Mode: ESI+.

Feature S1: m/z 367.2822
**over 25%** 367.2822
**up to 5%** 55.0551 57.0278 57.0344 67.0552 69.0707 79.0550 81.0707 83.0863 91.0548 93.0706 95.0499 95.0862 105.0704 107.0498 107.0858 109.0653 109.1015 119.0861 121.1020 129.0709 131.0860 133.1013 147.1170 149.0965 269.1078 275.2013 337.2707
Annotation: Fragments with one fitting formula: 149.0965 C10H13O+, 147.1170 C11H15+, 133.1013 C10H13+, 131.0860 C10H11+, 119.0861 C9H11+, 109.1015 C8H13+, 109.0653 C7H9O+, 107.0858 C8H11+, 107.0498 C7H7O+, 105.0704 C8H9+, 91.0548 C7H7+. No formula scored well. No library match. Energy setting: 27.5.

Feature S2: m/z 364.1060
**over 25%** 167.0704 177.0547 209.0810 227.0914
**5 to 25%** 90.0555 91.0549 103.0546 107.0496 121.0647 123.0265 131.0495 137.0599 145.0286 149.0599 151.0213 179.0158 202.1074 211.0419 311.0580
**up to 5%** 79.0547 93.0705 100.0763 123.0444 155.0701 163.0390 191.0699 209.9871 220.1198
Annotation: Candidate ion formulas, none certain: C16H19N3O5P+ (87% of fragment height); C14H22NO8S+ (88% of fragment height). If right, neutral C16H18N3O5P, [M+H]+. If C16H19N3O5P+: peaks explained: 311.0580 C16H12N2O3P+, 149.0599 C9H9O2+, 145.0286 C9H5O2+, 137.0599 C8H9O2+, 131.0495 C9H7O+, 123.0444 C7H7O2+, 121.0647 C8H9O+, 107.0496 C7H7O+, 103.0546 C8H7+, 100.0763 C5H10NO+, 91.0549 C7H7+, 90.0555 C3H8NO2+. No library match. Energy setting: 27.5.

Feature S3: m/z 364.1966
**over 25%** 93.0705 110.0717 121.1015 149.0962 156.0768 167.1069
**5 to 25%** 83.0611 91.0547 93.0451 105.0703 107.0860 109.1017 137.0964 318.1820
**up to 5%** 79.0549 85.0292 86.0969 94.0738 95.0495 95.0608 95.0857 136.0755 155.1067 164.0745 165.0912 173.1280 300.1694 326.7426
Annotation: C16H30NO8+; most likely C16H26O8 as [M+NH4]+. No structure assigned. Energy setting: 27.5.
Assigned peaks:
79.0549: C6H7+
91.0547: C7H7+
93.0705: C7H9+
105.0703: C8H9+
107.0860: C8H11+
109.1017: C8H13+
121.1015: C9H13+
137.0964: C9H13O+
149.0962: C10H13O+
167.1069: C10H15O2+
Structure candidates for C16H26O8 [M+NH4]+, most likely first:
CC(=CCO)CCC=C(C)C(=O)OC1OC(CO)C(O)C(O)C1O (18%)
CC(=CCOC1OC(CO)C(O)C(O)C1O)CCC=C(C)C(=O)O (10%)
Glucosyl 6-hydroxy-2,6-dimethyl-2E,7-octadienoate, C=CC(C)(O)CCC=C(C)C(=O)OC1OC(CO)C(O)C(O)C1O (9%)
CC(=CCO)CCC=C(C)C(=O)OCC1OC(O)C(O)C(O)C1O (8%)
CC(=CC(=O)O)CCC=C(C)COC1OC(CO)C(O)C(O)C1O (6%)
other (49%)

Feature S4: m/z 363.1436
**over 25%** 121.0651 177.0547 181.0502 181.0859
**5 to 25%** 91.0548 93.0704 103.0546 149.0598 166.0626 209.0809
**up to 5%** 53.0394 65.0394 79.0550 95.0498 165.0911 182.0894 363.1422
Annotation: Tentatively 1,2-bis(4-hydroxy-3,5-dimethoxyphenyl)propan-1-one, COc1cc(C(=O)C(C)c2cc(OC)c(O)c(OC)c2)cc(OC)c1O (C19H22O7, [M+H]+). Energy setting: 27.5.
Assigned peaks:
91.0548: C7H7+
93.0704: C7H9+
103.0546: C8H7+
121.0651: C8H9O+
149.0598: C9H9O2+
177.0547: C10H9O3+
181.0502: C9H9O4+
181.0859: C10H13O3+
209.0809: C11H13O4+
363.1422: C19H23O7+ precursor
Structure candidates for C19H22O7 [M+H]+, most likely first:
1,2-bis(4-hydroxy-3,5-dimethoxyphenyl)propan-1-one, COc1cc(C(=O)C(C)c2cc(OC)c(O)c(OC)c2)cc(OC)c1O (63%)
other (37%)

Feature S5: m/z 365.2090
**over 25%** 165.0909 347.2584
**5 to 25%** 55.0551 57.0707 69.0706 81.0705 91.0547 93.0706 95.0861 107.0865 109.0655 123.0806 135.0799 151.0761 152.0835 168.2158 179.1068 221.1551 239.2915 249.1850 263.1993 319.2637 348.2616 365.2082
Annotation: Fragments with one fitting formula: 123.0806 C8H11O+, 95.0861 C7H11+, 91.0547 C7H7+. No formula scored well. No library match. Energy setting: 27.5.

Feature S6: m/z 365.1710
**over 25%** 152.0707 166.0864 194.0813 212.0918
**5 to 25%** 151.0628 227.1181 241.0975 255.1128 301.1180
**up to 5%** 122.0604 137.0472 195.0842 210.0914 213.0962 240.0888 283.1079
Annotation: Candidate ion formulas, none certain: C18H25N2O6+ (81% of fragment height). If right, neutral C18H24N2O6, [M+H]+. If C18H25N2O6+: fragments: 301.1180 C16H17N2O4+, 255.1128 C15H15N2O2+, 227.1181 C14H15N2O+, 212.0918 C10H14NO4+, 194.0813 C10H12NO3+, 166.0864 C9H12NO2+, 152.0707 C8H10NO2+, 122.0604 C7H8NO+. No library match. Energy setting: 27.5.

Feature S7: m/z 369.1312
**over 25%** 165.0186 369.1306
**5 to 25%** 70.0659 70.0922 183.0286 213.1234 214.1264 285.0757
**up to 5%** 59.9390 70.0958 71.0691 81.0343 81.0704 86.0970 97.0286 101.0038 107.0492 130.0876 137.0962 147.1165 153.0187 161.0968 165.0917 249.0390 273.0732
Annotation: Fragments with one fitting formula: 165.0917 C10H13O2+, 137.0962 C9H13O+, 107.0492 C7H7O+, 97.0286 C5H5O2+, 86.0970 C5H12N+, 81.0704 C6H9+. No formula scored well. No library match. Energy setting: 27.5.

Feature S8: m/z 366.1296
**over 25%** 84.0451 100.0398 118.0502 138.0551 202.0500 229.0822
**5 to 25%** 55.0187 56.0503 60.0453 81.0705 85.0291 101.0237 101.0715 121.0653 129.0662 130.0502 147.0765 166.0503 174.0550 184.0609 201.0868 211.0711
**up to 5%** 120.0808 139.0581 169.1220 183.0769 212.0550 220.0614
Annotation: C16H20N3O7+; most likely C16H19N3O7 as [M+H]+. No structure assigned. Energy setting: 27.5.
Assigned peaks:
55.0187: C3H3O+
56.0503: C3H6N+
60.0453: C2H6NO+
81.0705: C6H9+
84.0451: C4H6NO+
85.0291: C4H5O2+
100.0398: C4H6NO2+
101.0237: C4H5O3+
101.0715: C4H9N2O+
118.0502: C4H8NO3+
121.0653: C8H9O+
129.0662: C5H9N2O2+
130.0502: C5H8NO3+
138.0551: C7H8NO2+
147.0765: C5H11N2O3+
166.0503: C8H8NO3+
169.1220: C10H17O2+
174.0550: C10H8NO2+
184.0609: C8H10NO4+
201.0868: C8H13N2O4+
202.0500: C11H8NO3+
211.0711: C9H11N2O4+
212.0550: C9H10NO5+
220.0614: C11H10NO4+
229.0822: C9H13N2O5+
Structure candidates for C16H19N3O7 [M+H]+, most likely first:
NC(=O)CCC(NC(=O)CCC(=O)Nc1cccc(C(=O)O)c1)C(=O)O (in silico) (11%)
other (89%)

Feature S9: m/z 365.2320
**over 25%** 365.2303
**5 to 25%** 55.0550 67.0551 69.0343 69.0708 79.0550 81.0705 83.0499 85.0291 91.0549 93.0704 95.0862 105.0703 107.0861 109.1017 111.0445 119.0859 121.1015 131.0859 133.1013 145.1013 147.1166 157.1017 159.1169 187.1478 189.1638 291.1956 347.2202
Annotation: Fragments with one fitting formula: 159.1169 C12H15+, 157.1017 C12H13+, 147.1166 C11H15+, 145.1013 C11H13+, 133.1013 C10H13+, 131.0859 C10H11+, 121.1015 C9H13+, 119.0859 C9H11+, 111.0445 C6H7O2+, 109.1017 C8H13+, 107.0861 C8H11+, 105.0703 C8H9+, 93.0704 C7H9+. No formula scored well. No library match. Energy setting: 27.5.

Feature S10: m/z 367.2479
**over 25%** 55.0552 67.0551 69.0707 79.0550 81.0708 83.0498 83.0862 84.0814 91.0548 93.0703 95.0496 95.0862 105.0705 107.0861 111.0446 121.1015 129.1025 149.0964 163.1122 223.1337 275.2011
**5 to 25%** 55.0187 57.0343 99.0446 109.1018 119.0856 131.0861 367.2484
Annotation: Fragments with one fitting formula: 163.1122 C11H15O+, 149.0964 C10H13O+, 131.0861 C10H11+, 129.1025 C6H13N2O+, 121.1015 C9H13+, 119.0856 C9H11+, 111.0446 C6H7O2+, 109.1018 C8H13+, 107.0861 C8H11+, 105.0705 C8H9+, 99.0446 C5H7O2+, 95.0862 C7H11+, 95.0496 C6H7O+, 93.0703 C7H9+, 91.0548 C7H7+, 83.0498 C5H7O+. No formula scored well. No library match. Energy setting: 27.5.

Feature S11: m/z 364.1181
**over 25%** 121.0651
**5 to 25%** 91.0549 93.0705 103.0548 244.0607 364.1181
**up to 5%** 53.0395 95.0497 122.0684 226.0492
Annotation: Ion formula probably C21H18NO5+. Energy setting: 27.5.
Assigned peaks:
91.0549: C7H7+
93.0705: C7H9+
95.0497: C6H7O+
103.0548: C8H7+
121.0651: C8H9O+
244.0607: C13H10NO4+
364.1181: C21H18NO5+ precursor
Structure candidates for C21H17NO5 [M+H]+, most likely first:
COc1cc2cc3c(cc2cc1O)C(=O)N(CCc1ccc(O)cc1)C3=O (14%)
other (86%)

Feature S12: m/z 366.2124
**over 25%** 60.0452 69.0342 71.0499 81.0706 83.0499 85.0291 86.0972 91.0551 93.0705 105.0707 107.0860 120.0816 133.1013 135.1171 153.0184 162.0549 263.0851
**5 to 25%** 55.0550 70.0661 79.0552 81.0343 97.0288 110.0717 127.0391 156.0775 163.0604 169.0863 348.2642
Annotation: Ion formula probably C16H32NO8+. Energy setting: 27.5.
Assigned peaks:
55.0550: C4H7+
69.0342: C4H5O+
71.0499: C4H7O+
79.0552: C6H7+
81.0343: C5H5O+
81.0706: C6H9+
83.0499: C5H7O+
85.0291: C4H5O2+
91.0551: C7H7+
93.0705: C7H9+
97.0288: C5H5O2+
105.0707: C8H9+
107.0860: C8H11+
127.0391: C6H7O3+
133.1013: C10H13+
135.1171: C10H15+
153.0184: C7H5O4+
162.0549: C9H8NO2+
169.0863: C9H13O3+

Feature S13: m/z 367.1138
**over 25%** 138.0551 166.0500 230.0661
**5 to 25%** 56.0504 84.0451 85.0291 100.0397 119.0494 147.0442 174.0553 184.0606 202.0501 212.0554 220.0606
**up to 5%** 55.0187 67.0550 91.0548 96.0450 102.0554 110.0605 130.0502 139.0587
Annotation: C16H19N2O8+; most likely C16H18N2O8 as [M+H]+. No structure assigned. Energy setting: 27.5.
Assigned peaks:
55.0187: C3H3O+
56.0504: C3H6N+
84.0451: C4H6NO+
85.0291: C4H5O2+
100.0397: C4H6NO2+
102.0554: C4H8NO2+
119.0494: C8H7O+
138.0551: C7H8NO2+
147.0442: C9H7O2+
166.0500: C8H8NO3+
174.0553: C10H8NO2+
184.0606: C8H10NO4+
202.0501: C11H8NO3+
212.0554: C9H10NO5+
220.0606: C11H10NO4+
230.0661: C9H12NO6+

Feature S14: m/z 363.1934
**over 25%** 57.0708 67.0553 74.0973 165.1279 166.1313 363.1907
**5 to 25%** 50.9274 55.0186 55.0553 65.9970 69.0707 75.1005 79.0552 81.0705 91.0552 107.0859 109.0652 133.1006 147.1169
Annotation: Fragments with one fitting formula: 165.1279 C11H17O+, 147.1169 C11H15+, 109.0652 C7H9O+, 107.0859 C8H11+. No formula scored well. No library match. Energy setting: 27.5.

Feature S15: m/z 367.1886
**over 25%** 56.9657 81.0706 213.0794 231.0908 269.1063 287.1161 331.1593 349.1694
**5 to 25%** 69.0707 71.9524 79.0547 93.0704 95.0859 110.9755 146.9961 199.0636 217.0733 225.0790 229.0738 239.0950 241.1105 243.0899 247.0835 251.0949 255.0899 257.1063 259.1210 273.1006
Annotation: Likely metal adduct ion. Energy setting: 27.5.

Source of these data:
Source given for the study: Persicaria chinensis
Mass spectrometer: Q Exactive
Project: Reference metabolome of Persicaria chinensis, several tissues, redundant spectra removed
